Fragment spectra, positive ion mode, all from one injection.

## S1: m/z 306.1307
major [10-100%]: 143.0319 [C4H8NaO4+] / 144.0790 [C8H11NNa+] / 159.0921 / 186.0894 [C10H13NNaO+] / 216.1001 [C11H15NNaO2+ (C3H6O3 lost)] / 270.1106 / 289.1192 / 306.1315 [C14H21NNaO5+ (precursor)]
minor [0-10%]: 95.0113 [C3H4NaO2+] / 130.0654 [C9H8N+] / 132.0812 [C9H10N+] / 150.0552 [C8H8NO2+] / 170.0608 [C11H8NO+] / 288.1808
Annotation: [M+Na]+ of C14H21NO5; a weak lead is 3,4,5,6-tetrahydroxy-2-(2-phenylethylamino)hexanal, O=CC(NCCc1ccccc1)C(O)C(O)C(O)CO or something close to it. Eluted at 1.6 min.
Structure candidates for C14H21NO5 [M+Na]+, most likely first: 0.27 3,4,5,6-tetrahydroxy-2-(2-phenylethylamino)hexanal, O=CC(NCCc1ccccc1)C(O)C(O)C(O)CO | 0.73 something else

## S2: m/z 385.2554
major [10-100%]: 112.0874 [C5H10N3+] / 116.0711 [C5H10NO2+] / 157.1087 [C6H13N4O+] / 183.1495 [C10H19N2O+] / 225.1713 [C11H21N4O+] / 249.0616 / 301.1188 / 385.2562 [C17H33N6O4+ (precursor)]
minor [0-10%]: 120.0815 [C8H10N+] / 140.0822 [C6H10N3O+] / 242.1978 [C11H24N5O+] / 270.1931 [C12H24N5O2+] / 288.2035 [C12H26N5O3+ (C5H7NO lost)] / 331.1285
Annotation: Best ion formula, uncertain: C17H33N6O4+. This scan alone may not settle the call. Eluted at 1.8 min.

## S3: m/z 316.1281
major [10-100%]: 116.0711 [C5H10NO2+] / 151.0482 [C5H8N2NaO2+] / 152.0320 [C5H7NNaO3+] / 169.0587 [C5H10N2NaO3+] / 173.1288 [C8H17N2O2+] / 316.1279 [C14H19N3NaO4+ (precursor)]
minor [0-10%]: 84.0814 [C5H10N+] / 86.0971 [C5H12N+] / 88.1125 [C5H14N+] / 123.0531 [C4H8N2NaO+] / 129.1027 [C6H13N2O+] / 201.1239 [C9H17N2O3+] / 203.1037 [C8H15N2O4+] / 298.1161 [C14H17N3NaO3+ (H2O lost)]
Annotation: Best ion formula, uncertain: C14H19N3NaO4+. This ion alone may not settle the call. Eluted at 1.9 min.

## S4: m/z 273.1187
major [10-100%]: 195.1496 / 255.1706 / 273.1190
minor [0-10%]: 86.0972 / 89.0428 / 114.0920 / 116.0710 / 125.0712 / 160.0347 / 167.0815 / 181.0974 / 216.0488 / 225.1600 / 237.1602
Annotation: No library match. No formula scored well. Low-mass fragments fit 116.0710 C5H10NO2+, 114.0920 C6H12NO+, 86.0972 C5H12N+. Eluted at 2.2 min.

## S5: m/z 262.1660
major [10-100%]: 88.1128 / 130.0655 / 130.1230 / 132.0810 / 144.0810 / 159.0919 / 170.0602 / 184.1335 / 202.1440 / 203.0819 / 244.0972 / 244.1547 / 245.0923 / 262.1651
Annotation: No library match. No formula scored well. Mass differences fit H2O to 244.1547, C2H4O2 to 202.1440, C5H8O4 to 130.1230. Low-mass fragments fit 159.0919 C10H11N2+, 130.1230 C7H16NO+, 88.1128 C5H14N+. Often a marker: 159.0919 (tryptophan immonium); isomers are possible. Eluted at 2.3 min.

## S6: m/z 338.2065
major [10-100%]: 112.0375 [C3H7NNaO2+] / 120.0812 [C8H10N+] / 136.0759 [C8H10NO+] / 193.0977 / 241.1162 [C9H18N2NaO4+ (C6H11N lost)] / 267.1684 [C12H24N2NaO3+ (C3H5NO lost)] / 338.2071 [C15H29N3NaO4+ (precursor)]
minor [0-10%]: 84.0816 [C5H10N+] / 126.0553 [C6H8NO2+] / 138.0529 [C5H9NNaO2+] / 164.0689 [C7H11NNaO2+] / 176.1075 [C11H14NO+] / 195.1123 / 221.1289 [C12H17N2O2+]
Annotation: Ion C15H29N3NaO4+, likely [M+Na]+ of C15H29N3O4; structure open. This ion alone may not settle the call. Eluted at 2.6 min.

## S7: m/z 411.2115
major [10-100%]: 150.0528 [C6H9NNaO2+] / 169.0951 [C6H14N2NaO2+] / 265.1050 / 411.2137 [C18H32N2NaO7+ (precursor)]
minor [0-10%]: 84.0814 / 86.0971 / 110.0719 / 116.0712 / 136.0760 / 164.0684 / 225.0848 / 268.2022
Annotation: Ion C18H32N2NaO7+, likely [M+Na]+ of C18H32N2O7; structure open. Likely class: Carboxylic acids and derivatives. This ion alone may not settle the call. Eluted at 2.9 min.

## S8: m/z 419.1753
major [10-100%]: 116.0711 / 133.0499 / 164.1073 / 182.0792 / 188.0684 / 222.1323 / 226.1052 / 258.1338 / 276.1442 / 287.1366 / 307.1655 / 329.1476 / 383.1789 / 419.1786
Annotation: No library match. No formula scored well. Low-mass fragments fit 116.0711 C5H10NO2+. Eluted at 3.0 min.

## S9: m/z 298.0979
major [10-100%]: 105.0704 [C8H9+] / 182.0498 [C6H8N5S+] / 213.1389
minor [0-10%]: 117.0551 / 120.0813 / 211.1078 / 298.0975 [C11H16N5O3S+ (precursor)]
Annotation: Best ion formula, uncertain: C11H16N5O3S+. Eluted at 3.1 min.
Structure candidates for C11H15N5O3S [M+H]+, most likely first: 0.29 CSc1nc(N)nc2c1ncn2C1CC(O)C(CO)O1 | 0.06 CSc1nc(N)nc2c1ncn2C1OC(CO)CC1O | 0.65 something else

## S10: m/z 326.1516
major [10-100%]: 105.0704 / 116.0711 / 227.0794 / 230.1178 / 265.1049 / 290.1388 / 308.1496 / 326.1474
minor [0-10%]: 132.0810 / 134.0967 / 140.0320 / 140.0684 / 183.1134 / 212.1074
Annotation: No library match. No formula scored well. Low-mass fragments fit 134.0967 C9H12N+, 132.0810 C9H10N+, 116.0711 C5H10NO2+, 105.0704 C8H9+. Eluted at 3.3 min.

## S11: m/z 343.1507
major [10-100%]: 86.0971 [C5H12N+] / 87.1004 / 116.0710 [C5H10NO2+] / 117.0746 / 138.0552 [C7H8NO2+] / 140.0708 [C7H10NO2+] / 183.0767 [C8H11N2O3+] / 200.1843 / 229.0823 [C9H13N2O5+] / 229.1550 [C11H21N2O3+] / 267.1343 [C13H19N2O4+ (C2H4O3 lost)] / 297.1449 [C14H21N2O5+ (CH2O2 lost)] / 309.1449 / 326.1714
Annotation: Best ion formula, uncertain: C15H23N2O7+. This ion alone may not settle the call. Eluted at 3.3 min.

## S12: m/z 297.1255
major [10-100%]: 104.0534 / 120.0812 / 166.0864 / 180.1021
minor [0-10%]: 84.0815 / 86.0972 / 95.0863 / 105.0704 / 148.1128 / 232.9291 / 249.1240 / 251.1409 / 279.1376 / 279.1726
Annotation: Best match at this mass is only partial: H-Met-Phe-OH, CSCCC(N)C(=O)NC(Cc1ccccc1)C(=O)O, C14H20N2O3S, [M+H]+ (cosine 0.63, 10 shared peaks). No formula scored well. Low-mass fragments fit 148.1128 C10H14N+, 120.0812 C8H10N+. Eluted at 3.4 min.

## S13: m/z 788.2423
major [10-100%]: 83.0498 [C5H7O+] / 85.0291 [C4H5O2+] / 95.0134 [C5H3O2+] / 111.0446 [C6H7O2+] / 113.0238 [C5H5O3+] / 127.0393 [C6H7O3+] / 141.0185 [C6H5O4+] / 157.0499 [C7H9O4+] / 183.0290 [C8H7O5+] / 201.0397 [C8H9O6+] / 261.0608 [C10H13O8+]
minor [0-10%]: 129.0548 [C6H9O3+] / 163.0398 [C9H7O3+] / 311.0765 [C14H15O8+]
Annotation: Ion C30H46NO23+, likely [M+NH4]+ of C30H42O23; structure open. Eluted at 3.4 min.

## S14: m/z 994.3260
major [10-100%]: 83.0499 [C5H7O+] / 85.0291 [C4H5O2+] / 111.0446 [C6H7O2+] / 127.0393 [C6H7O3+] / 141.0185 [C6H5O4+] / 183.0292 [C8H7O5+] / 201.0397 [C8H9O6+] / 261.0609 [C10H13O8+] / 311.0764 [C14H15O8+]
minor [0-10%]: 129.0550 [C6H9O3+] / 239.0914 / 371.0969
Annotation: Best ion formula, uncertain: C38H60NO29+. Eluted at 3.5 min.

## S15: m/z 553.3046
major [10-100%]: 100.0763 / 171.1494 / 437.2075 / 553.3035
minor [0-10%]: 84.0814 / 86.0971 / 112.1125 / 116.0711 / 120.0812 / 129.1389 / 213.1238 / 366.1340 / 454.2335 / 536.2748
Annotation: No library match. Formula candidates: C24H42N8O5P+ (score 0.85, explains 100%); C30H41N4O6+ (score 0.15, explains 100%). The first would be C24H41N8O5P as [M+H]+. Assuming C24H42N8O5P+: fragments: 536.2748 C24H39N7O5P+, 454.2335 C19H33N7O4P+, 437.2075 C19H30N6O4P+, 366.1340 C15H21N5O4P+, 171.1494 C9H19N2O+, 129.1389 C7H17N2+, 120.0812 C8H10N+, 116.0711 C5H10NO2+, 112.1125 C7H14N+, 100.0763 C5H10NO+, 86.0971 C5H12N+, 84.0814 C5H10N+. Eluted at 3.7 min.

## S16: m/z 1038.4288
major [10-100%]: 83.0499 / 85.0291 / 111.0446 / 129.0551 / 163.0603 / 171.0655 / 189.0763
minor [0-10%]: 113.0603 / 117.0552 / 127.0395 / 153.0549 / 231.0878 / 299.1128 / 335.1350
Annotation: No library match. No formula scored well. Low-mass fragments fit 129.0551 C6H9O3+, 127.0395 C6H7O3+, 117.0552 C5H9O3+, 113.0603 C6H9O2+, 111.0446 C6H7O2+, 85.0291 C4H5O2+, 83.0499 C5H7O+. Eluted at 3.7 min.

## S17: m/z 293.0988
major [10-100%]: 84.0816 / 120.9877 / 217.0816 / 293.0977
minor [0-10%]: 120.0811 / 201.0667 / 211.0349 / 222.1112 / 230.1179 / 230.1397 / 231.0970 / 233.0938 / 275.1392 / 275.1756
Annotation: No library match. No formula scored well. Low-mass fragments fit 84.0816 C5H10N+. Often a marker: 84.0816 (lysine or pipecolate immonium); isomers are possible. Eluted at 3.8 min.

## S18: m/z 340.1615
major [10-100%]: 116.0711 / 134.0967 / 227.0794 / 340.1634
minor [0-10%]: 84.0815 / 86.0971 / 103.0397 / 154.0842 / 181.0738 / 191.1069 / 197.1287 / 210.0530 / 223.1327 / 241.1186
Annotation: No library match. No formula scored well. Low-mass fragments fit 134.0967 C9H12N+, 116.0711 C5H10NO2+, 103.0397 C4H7O3+, 86.0971 C5H12N+. Eluted at 3.9 min.

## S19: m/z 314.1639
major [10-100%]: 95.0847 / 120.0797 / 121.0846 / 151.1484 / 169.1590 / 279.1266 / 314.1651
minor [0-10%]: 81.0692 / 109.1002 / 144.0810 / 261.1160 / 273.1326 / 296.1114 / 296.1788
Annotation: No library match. Formula candidates: C12H28NO6S+ (score 0.16, explains 42%). Mass differences fit H2O + NH3 to 279.1266. Low-mass fragments fit 151.1484 C11H19+, 144.0810 C10H10N+. Eluted at 4.0 min.

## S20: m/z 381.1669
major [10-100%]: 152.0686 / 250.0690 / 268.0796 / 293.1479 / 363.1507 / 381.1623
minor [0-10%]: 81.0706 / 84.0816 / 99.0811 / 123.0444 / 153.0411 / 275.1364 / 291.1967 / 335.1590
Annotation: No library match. No formula scored well. Low-mass fragments fit 123.0444 C7H7O2+, 99.0811 C6H11O+, 84.0816 C5H10N+, 81.0706 C6H9+. Eluted at 4.1 min.

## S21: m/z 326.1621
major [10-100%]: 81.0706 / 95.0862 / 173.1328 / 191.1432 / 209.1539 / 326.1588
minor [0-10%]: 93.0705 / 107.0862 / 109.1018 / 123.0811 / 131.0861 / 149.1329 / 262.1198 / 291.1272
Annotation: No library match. No formula scored well. Low-mass fragments fit 173.1328 C13H17+, 149.1329 C11H17+, 131.0861 C10H11+, 123.0811 C8H11O+, 109.1018 C8H13+, 107.0862 C8H11+, 95.0862 C7H11+, 93.0705 C7H9+, 81.0706 C6H9+. Eluted at 4.2 min.

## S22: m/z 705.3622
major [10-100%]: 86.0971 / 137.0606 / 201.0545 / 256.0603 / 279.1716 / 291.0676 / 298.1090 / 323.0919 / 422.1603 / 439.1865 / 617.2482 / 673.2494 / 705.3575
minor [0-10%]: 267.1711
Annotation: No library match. No formula scored well. Low-mass fragments fit 137.0606 C8H9O2+, 86.0971 C5H12N+. Often a marker: 86.0971 (leucine or isoleucine immonium); isomers are possible. Eluted at 4.4 min.

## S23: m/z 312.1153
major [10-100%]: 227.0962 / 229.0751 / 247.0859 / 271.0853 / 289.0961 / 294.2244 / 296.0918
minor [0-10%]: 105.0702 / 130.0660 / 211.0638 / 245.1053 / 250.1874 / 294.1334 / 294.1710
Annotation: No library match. No formula scored well. Low-mass fragments fit 130.0660 C9H8N+, 105.0702 C8H9+. Eluted at 4.5 min.

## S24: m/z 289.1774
major [10-100%]: 90.9773 / 105.0705 [C8H9+] / 121.1015 [C9H13+] / 149.0964 [C10H13O+] / 163.1120 [C11H15O+] / 191.1072 [C12H15O2+ (CH10N2O3 lost)] / 226.1442 [C12H20NO3+ (CH5NO2 lost)] / 254.1392 [C13H20NO4+ (H2O + NH3 lost)] / 271.1441 / 272.1498 [C13H22NO5+ (NH3 lost)]
minor [0-10%]: 133.1015 [C10H13+] / 135.1171 [C10H15+] / 145.1015 [C11H13+] / 220.9345
Annotation: Best ion formula, uncertain: C13H25N2O5+. The call may need more than this one scan. Eluted at 4.5 min.
Structure candidates for C13H24N2O5 [M+H]+, most likely first: 0.11 5-amino-2-(3-hydroxyoctanoylamino)-5-oxopentanoic acid, CCCCCC(O)CC(=O)NC(CCC(N)=O)C(=O)O (in silico) | 0.89 something else

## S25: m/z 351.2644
major [10-100%]: 84.0815 [C5H10N+] / 85.0848 / 130.0866 [C6H12NO2+] / 192.1023 [C11H14NO2+] / 222.1856 [C14H24NO+] / 305.2057 / 306.2434 [C19H32NO2+ (CH3NO lost)] / 351.2651 [C20H35N2O3+ (precursor)]
minor [0-10%]: 86.0972 [C5H12N+] / 132.0811 [C9H10N+] / 153.0410 / 158.1178 / 333.1569 / 333.2180
Annotation: Best ion formula, uncertain: C20H35N2O3+. Eluted at 4.5 min.

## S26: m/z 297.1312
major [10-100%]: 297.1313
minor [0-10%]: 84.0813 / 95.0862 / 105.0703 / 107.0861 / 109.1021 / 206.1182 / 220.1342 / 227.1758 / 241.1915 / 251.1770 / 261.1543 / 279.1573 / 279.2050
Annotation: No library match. No formula scored well. Mass differences fit HCl to 261.1543. Low-mass fragments fit 109.1021 C8H13+, 107.0861 C8H11+, 105.0703 C8H9+, 95.0862 C7H11+, 84.0813 C5H10N+. Often a marker: 84.0813 (lysine or pipecolate immonium); isomers are possible. Eluted at 4.6 min.

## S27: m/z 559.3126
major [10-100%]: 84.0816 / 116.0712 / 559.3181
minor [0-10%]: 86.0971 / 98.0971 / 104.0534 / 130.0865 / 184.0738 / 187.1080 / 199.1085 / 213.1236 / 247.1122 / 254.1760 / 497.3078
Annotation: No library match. No formula scored well. Low-mass fragments fit 116.0712 C5H10NO2+, 98.0971 C6H12N+, 86.0971 C5H12N+, 84.0816 C5H10N+. Often a marker: 84.0816 (lysine or pipecolate immonium); isomers are possible. Eluted at 4.8 min.

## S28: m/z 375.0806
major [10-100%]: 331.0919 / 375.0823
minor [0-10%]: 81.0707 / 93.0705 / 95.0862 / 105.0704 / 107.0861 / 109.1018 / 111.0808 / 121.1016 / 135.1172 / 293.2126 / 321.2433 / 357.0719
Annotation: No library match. Formula candidates: C21H15N2O3S+ (score 0.42, explains 78%); C10H20N2O11P+ (score 0.16, explains 78%). Mass differences fit H2O to 357.0719, CO2 to 331.0919. Low-mass fragments fit 135.1172 C10H15+, 121.1016 C9H13+, 111.0808 C7H11O+, 109.1018 C8H13+, 107.0861 C8H11+, 105.0704 C8H9+, 95.0862 C7H11+, 93.0705 C7H9+, 81.0707 C6H9+. Eluted at 4.9 min.

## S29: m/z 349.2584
major [10-100%]: 81.0706 / 85.0654 / 93.0705 / 95.0861 / 107.0860 / 109.1016 / 121.1015 / 133.1014 / 135.1171 / 149.1327 / 259.2058 / 277.2165 / 295.2270 / 296.0999
Annotation: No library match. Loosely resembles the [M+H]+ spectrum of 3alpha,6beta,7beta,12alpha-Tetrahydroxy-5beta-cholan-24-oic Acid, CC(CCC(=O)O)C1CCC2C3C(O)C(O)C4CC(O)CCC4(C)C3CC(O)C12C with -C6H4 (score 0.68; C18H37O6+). Formula candidates: C18H37O6+ (score 0.75, explains 88%). The first would be C18H36O6 as [M+H]+. Assuming C18H37O6+: peaks explained: 295.2270 C18H31O3+, 277.2165 C18H29O2+, 259.2058 C18H27O+, 149.1327 C11H17+, 135.1171 C10H15+, 133.1014 C10H13+, 121.1015 C9H13+, 109.1016 C8H13+, 107.0860 C8H11+, 95.0861 C7H11+, 93.0705 C7H9+, 85.0654 C5H9O+, 81.0706 C6H9+. Mass differences fit 3 H2O to 295.2270. Eluted at 4.9 min.

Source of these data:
Organism: Mus musculus
Acquired on: Q Exactive
Preparation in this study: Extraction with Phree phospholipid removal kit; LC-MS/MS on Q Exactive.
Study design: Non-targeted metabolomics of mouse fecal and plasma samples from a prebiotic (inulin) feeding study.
Treatment: inulin prebiotic
Material: feces
Extract: Phree phospholipid removal kit
Data set: Plasma and Fecal Samples
Tags: metabolomics, plasma
